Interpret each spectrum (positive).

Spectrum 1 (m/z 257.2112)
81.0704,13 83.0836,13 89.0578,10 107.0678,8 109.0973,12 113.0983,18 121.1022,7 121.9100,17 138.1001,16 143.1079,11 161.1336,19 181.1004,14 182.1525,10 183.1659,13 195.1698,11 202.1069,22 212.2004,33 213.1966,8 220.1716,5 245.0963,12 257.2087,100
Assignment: Composition C15H29O3+; not identified further. Another ion of the same compound would help confirm this. Eluted at 280 s.

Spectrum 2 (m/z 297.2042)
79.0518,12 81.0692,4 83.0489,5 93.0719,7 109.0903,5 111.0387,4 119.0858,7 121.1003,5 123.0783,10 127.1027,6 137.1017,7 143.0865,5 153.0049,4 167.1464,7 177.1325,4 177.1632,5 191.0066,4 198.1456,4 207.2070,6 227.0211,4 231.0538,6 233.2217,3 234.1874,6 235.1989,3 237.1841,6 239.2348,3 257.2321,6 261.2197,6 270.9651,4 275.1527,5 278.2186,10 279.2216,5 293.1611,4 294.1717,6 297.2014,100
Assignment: Composition C15H30NaO4+; not identified further. Another ion of the same compound would help confirm this. Eluted at 284 s.

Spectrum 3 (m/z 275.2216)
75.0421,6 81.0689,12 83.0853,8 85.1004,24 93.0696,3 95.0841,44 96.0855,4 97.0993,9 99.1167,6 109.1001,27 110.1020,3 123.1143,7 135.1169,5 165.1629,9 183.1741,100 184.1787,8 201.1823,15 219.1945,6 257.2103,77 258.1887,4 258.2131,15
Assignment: Probably MG 12:0, C15H30O4, as [M+H]+. Eluted at 284 s.
Assigned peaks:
- 257.2103: C15H29O3+ (H2O lost)
- 219.1945: C12H27O3+ (C3H4O lost)
- 183.1741: C12H23O+ (C3H8O3 lost)
- 165.1629: C12H21+
- 135.1169: C10H15+
- 109.1001: C8H13+
- 99.1167: C7H15+
- 85.1004: C6H13+
- 83.0853: C6H11+
- 81.0689: C6H9+

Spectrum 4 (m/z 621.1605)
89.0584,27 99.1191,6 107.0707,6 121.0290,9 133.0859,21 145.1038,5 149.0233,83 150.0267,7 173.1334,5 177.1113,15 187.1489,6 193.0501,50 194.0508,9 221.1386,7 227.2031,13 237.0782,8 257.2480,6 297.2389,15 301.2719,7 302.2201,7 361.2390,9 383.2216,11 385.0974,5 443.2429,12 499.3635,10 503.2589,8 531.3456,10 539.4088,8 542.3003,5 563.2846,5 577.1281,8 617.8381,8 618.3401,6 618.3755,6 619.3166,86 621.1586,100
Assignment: Tentative composition C32H29O13+. This scan alone may not settle the call. Eluted at 295 s.

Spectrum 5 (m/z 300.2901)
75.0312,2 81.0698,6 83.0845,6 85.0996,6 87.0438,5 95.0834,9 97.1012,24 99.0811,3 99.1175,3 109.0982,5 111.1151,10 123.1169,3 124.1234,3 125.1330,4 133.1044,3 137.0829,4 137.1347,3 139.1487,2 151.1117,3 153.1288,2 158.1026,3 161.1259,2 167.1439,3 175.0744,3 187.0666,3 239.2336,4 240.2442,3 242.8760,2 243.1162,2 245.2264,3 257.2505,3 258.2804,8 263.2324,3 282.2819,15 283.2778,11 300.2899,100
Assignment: Composition C18H38NO2+; not identified further. Eluted at 352 s.

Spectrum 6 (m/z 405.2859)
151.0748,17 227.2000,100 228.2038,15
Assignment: By mass alone: 151.0748 C9H11O2+. Tentative formulas, best first: C21H41O7+ (59% of fragment height). Eluted at 356 s.

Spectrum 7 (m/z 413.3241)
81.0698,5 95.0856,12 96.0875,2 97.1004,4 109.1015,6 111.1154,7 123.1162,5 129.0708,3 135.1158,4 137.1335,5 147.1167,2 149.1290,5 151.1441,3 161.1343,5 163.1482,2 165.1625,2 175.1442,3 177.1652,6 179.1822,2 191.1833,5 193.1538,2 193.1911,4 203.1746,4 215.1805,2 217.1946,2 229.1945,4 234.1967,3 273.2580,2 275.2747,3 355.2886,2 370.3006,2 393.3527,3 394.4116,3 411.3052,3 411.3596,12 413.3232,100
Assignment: Composition C22H46NaO5+; not identified further. Another ion of the same compound would help confirm this. Eluted at 393 s.

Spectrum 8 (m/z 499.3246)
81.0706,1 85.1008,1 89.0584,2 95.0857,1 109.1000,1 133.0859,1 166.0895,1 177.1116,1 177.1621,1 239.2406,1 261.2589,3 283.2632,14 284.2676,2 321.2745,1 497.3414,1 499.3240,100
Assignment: By mass alone: 133.0859 C6H13O3+, 95.0857 C7H11+, 85.1008 C6H13+. Eluted at 398 s.

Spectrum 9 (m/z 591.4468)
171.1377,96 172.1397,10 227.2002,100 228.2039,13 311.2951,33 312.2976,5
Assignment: Likely CCCCCCCCCCCC(=O)OCCOCCOCCOCCOCCOCCOC(=O)CCCCCCC or a close isomer (C32H62O9, [M+H]+). Eluted at 457 s.
Assigned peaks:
- 227.2002: C14H27O2+
- 171.1377: C10H19O2+
Candidates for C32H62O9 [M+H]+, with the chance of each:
- CCCCCCCCCCCC(=O)OCCOCCOCCOCCOCCOCCOC(=O)CCCCCCC: 72%
- CCCCCCCCCCCC(=O)OCCOCCOCCOCCOCCOCCOC(=O)C(CC)CCCC: 3%
- not listed: 25%

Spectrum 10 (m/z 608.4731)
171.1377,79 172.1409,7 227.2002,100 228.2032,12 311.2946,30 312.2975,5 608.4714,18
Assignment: Tentatively CCCCCCCCCCCC(=O)OCCOCCOCCOCCOCCOCCOC(=O)CCCCCCC or a related isomer (C32H62O9, [M+NH4]+). Class: Glycerolipids. Eluted at 458 s.
Assigned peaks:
- 608.4714: C32H66NO9+ precursor
- 227.2002: C14H27O2+
- 171.1377: C10H19O2+
Candidates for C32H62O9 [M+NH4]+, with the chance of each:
- CCCCCCCCCCCC(=O)OCCOCCOCCOCCOCCOCCOC(=O)CCCCCCC: 43%
- CCCCCCCCCCCC(=O)OCCOCCOCCOCCOCCOCCOC(=O)C(CC)CCCC: 4%
- not listed: 53%

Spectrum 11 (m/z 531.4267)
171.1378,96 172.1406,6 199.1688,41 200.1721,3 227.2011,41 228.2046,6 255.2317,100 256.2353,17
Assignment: Tentative composition C30H59O7+. Eluted at 496 s.
Assigned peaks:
- 255.2317: C16H31O2+
- 199.1688: C12H23O2+
- 171.1378: C10H19O2+
Candidates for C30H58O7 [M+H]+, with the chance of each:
- CCCCCCCCCCCC(=O)OCCOCCOCCOCCOC(=O)CCCCCCCCC: 48%
- not listed: 52%

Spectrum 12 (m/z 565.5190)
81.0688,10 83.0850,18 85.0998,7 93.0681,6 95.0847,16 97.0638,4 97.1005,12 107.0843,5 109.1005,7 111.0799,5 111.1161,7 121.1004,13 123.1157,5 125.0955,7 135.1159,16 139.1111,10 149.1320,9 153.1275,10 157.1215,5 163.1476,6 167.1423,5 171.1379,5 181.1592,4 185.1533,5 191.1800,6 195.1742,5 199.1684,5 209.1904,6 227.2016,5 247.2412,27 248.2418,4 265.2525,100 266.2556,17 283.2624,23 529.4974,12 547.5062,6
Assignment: Composition C36H69O4+; not identified further. Class: Fatty Acyls. Eluted at 516 s.
Assigned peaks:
- 547.5062: C36H67O3+ (H2O lost)
- 529.4974: C36H65O2+ (2 H2O lost)
- 283.2624: C18H35O2+
- 247.2412: C18H31+
- 199.1684: C12H23O2+
- 195.1742: C13H23O+
- 185.1533: C11H21O2+
- 171.1379: C10H19O2+
- 167.1423: C11H19O+
- 163.1476: C12H19+
- 157.1215: C9H17O2+
- 153.1275: C10H17O+
- 149.1320: C11H17+
- 139.1111: C9H15O+
- 135.1159: C10H15+
- 125.0955: C8H13O+
- 123.1157: C9H15+
- 121.1004: C9H13+
- 111.1161: C8H15+
- 111.0799: C7H11O+
- 109.1005: C8H13+
- 107.0843: C8H11+
- 97.1005: C7H13+
- 97.0638: C6H9O+
- 95.0847: C7H11+
- 85.0998: C6H13+
- 83.0850: C6H11+
- 81.0688: C6H9+

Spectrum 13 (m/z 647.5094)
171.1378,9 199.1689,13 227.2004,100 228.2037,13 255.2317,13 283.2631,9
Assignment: Tentative composition C36H71O9+. Another ion of the same compound would help confirm this. Eluted at 517 s.
Assigned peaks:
- 283.2631: C18H35O2+
- 255.2317: C16H31O2+
- 227.2004: C14H27O2+
- 199.1689: C12H23O2+
- 171.1378: C10H19O2+

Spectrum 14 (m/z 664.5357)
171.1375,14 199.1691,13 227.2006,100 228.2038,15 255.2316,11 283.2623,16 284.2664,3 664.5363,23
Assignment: Tentatively CCCCCCCCCCCCCCCC(=O)OCCOCCOCCOCCOCCOCCOC(=O)CCCCCCC or a related isomer (C36H70O9, [M+NH4]+). Class: Fatty Acyls. Eluted at 517 s.
Assigned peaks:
- 664.5363: C36H74NO9+ precursor
- 283.2623: C18H35O2+
- 255.2316: C16H31O2+
- 227.2006: C14H27O2+
- 199.1691: C12H23O2+
- 171.1375: C10H19O2+
Candidates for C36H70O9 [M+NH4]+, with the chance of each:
- CCCCCCCCCCCCCCCC(=O)OCCOCCOCCOCCOCCOCCOC(=O)CCCCCCC: 15%
- CCCCCCCCCCCC(=O)OCCOCCOCCOCCOCCOCCOC(=O)CCCCCCCCCCC: 15%
- CCCCCCCCCCCCCC(=O)OCCOCCOCCOCCOCCOCCOC(=O)CCCCCCCCC (in silico): 4%
- not listed: 66%

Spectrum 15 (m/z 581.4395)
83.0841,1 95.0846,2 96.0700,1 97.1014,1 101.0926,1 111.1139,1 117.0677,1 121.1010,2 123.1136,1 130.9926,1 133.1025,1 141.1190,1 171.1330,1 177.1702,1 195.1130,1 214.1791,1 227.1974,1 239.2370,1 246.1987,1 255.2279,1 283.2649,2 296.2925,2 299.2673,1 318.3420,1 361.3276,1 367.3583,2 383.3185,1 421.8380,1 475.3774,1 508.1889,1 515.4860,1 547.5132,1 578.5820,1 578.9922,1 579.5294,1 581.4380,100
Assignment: By mass alone: 121.1010 C9H13+, 95.0846 C7H11+. Eluted at 526 s.

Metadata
Source: Homo sapiens
Instrument: maXis
Study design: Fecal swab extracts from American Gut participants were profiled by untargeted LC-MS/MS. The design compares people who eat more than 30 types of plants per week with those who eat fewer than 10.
This injection: extract: 90% ethanol-water; material: feces (swab extract)
Project: AMG Veg 500 09222016
Tags: fecal, American Gut, plant eaters
